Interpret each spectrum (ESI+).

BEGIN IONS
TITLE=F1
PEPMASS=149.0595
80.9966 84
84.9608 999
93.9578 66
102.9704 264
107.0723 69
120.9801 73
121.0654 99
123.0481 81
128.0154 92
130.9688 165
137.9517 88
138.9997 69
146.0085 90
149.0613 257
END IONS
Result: Ion formula probably C9H9O2+. This spectrum alone may not be enough to confirm it. Much of the strong signal is not assigned to this ion. Retention 2.7 min.

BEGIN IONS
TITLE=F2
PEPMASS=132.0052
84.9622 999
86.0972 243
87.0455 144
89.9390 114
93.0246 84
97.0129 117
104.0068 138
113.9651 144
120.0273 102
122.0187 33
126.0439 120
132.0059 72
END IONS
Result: Not annotated. Retention 2.8 min.

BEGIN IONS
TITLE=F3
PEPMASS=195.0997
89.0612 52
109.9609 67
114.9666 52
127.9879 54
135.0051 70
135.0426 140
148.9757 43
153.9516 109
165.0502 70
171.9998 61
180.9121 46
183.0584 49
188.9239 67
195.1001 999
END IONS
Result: No annotation. Retention 3.5 min.

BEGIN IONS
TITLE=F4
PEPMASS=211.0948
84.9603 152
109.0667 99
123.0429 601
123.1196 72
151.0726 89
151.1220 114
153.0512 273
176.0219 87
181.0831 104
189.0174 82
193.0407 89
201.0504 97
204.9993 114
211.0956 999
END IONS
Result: Ion formula probably C9H16NaO4+. A better scan would help confirm this. Retention 3.8 min.

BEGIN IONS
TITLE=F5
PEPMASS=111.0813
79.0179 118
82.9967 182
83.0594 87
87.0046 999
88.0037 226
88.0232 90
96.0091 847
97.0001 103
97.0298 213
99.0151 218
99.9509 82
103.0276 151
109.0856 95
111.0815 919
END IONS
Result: No annotation. Retention 3.8 min.

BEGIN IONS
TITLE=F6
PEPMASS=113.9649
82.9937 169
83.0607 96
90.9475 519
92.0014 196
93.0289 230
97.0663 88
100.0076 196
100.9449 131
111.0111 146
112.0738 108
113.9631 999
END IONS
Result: Unassigned. Retention 4.0 min.

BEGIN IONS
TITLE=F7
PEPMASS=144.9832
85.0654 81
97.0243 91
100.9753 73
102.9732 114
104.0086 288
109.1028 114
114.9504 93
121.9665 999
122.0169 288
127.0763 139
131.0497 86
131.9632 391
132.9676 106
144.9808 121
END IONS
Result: Likely inorganic or metal-containing ion. A better scan would help confirm this. (p = 0.73). Retention 4.0 min.

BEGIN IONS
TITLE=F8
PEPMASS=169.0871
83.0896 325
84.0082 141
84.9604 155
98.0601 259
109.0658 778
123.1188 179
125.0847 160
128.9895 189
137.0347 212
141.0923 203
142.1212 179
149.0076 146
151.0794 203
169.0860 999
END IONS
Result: Mass differences fit CO to 141.0923, C2H4O2 to 109.0658. Retention 4.1 min.

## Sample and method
MS platform: maXis 4G
Sample metadata: run type: blank
Title: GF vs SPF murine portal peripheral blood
